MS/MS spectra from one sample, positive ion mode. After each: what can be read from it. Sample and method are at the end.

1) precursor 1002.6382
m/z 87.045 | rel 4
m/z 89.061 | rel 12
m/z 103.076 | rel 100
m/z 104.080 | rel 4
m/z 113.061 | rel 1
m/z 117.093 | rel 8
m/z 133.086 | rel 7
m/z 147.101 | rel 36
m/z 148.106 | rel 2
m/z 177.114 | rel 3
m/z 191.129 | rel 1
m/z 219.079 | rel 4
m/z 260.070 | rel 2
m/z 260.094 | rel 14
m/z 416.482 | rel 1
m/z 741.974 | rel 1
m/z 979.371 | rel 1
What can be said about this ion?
Low-mass fragments fit 117.093 C6H13O2+, 89.061 C4H9O2+. RT 4.0 min.

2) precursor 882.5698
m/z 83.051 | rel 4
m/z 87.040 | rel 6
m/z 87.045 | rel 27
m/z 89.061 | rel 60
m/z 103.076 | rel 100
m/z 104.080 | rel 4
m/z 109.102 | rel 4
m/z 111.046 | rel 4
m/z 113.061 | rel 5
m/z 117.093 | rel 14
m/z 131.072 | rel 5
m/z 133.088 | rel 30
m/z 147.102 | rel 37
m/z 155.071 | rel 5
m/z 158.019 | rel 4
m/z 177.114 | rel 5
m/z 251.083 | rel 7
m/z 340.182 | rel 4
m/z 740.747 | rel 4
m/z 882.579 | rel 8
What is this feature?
Low-mass fragments fit 117.093 C6H13O2+, 89.061 C4H9O2+, 87.045 C4H7O2+. RT 4.2 min.

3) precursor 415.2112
m/z 83.050 | rel 3
m/z 91.055 | rel 2
m/z 101.060 | rel 3
m/z 103.077 | rel 1
m/z 111.044 | rel 9 | ann C6H7O2+
m/z 119.086 | rel 100 | ann C9H11+
m/z 120.089 | rel 11
m/z 123.082 | rel 2
m/z 127.077 | rel 2
m/z 129.055 | rel 5 | ann C6H9O3+
m/z 135.082 | rel 2
m/z 147.067 | rel 1
m/z 155.070 | rel 26
m/z 173.081 | rel 19 | ann C8H13O4+
m/z 183.104 | rel 2
m/z 199.099 | rel 1
m/z 208.105 | rel 1
m/z 217.107 | rel 13 | ann C10H17O5+
m/z 227.131 | rel 1
m/z 345.155 | rel 6
Annotation?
Tentative composition C24H31O6+. (p = 0.68). RT 5.4 min.
Chance of each structure for C24H30O6 [M+H]+: 0.17 Austinoneol, C=C1C2(C)CC3=C(C)C4(C=CC(=O)OC4(C)C)CCC3(C)C1(C(=O)OC)C(=O)C2O; 0.83 none of these

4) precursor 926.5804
m/z 75.015 | rel 3
m/z 87.045 | rel 17 | ann C4H7O2+
m/z 89.060 | rel 65 | ann C4H9O2+
m/z 103.076 | rel 100 | ann C5H11O2+
m/z 113.061 | rel 5 | ann C6H9O2+
m/z 117.092 | rel 13 | ann C6H13O2+
m/z 133.086 | rel 34
m/z 142.931 | rel 3
m/z 147.102 | rel 33 | ann C7H15O3+
m/z 166.803 | rel 3
m/z 177.113 | rel 5 | ann C8H17O4+
m/z 183.880 | rel 3
m/z 315.331 | rel 3
m/z 472.736 | rel 4
m/z 494.964 | rel 4
m/z 739.287 | rel 4
m/z 749.442 | rel 4
m/z 780.330 | rel 5
Annotation?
Likely formula C21H42O10 ([2M+NH4]+, ion C42H88NO20+). Another ion of the same compound would help confirm this. (p = 0.81). RT 4.2 min.

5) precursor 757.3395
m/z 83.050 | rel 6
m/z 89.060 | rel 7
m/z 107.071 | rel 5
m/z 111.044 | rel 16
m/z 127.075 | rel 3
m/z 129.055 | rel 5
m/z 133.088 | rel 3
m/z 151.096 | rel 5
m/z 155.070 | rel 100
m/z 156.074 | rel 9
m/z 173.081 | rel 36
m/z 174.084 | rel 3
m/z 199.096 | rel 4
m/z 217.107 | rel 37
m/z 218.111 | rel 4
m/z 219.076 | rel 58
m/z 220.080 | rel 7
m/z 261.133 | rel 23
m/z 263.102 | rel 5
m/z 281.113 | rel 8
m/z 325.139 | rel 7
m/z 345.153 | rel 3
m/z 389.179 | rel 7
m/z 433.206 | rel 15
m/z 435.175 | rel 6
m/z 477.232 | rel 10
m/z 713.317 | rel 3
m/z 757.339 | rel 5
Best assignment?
Low-mass fragments fit 107.071 C4H11O3+, 89.060 C4H9O2+. RT 4.9 min.

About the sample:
Sample origin: Homo sapiens
Acquired on: Q Exactive
Study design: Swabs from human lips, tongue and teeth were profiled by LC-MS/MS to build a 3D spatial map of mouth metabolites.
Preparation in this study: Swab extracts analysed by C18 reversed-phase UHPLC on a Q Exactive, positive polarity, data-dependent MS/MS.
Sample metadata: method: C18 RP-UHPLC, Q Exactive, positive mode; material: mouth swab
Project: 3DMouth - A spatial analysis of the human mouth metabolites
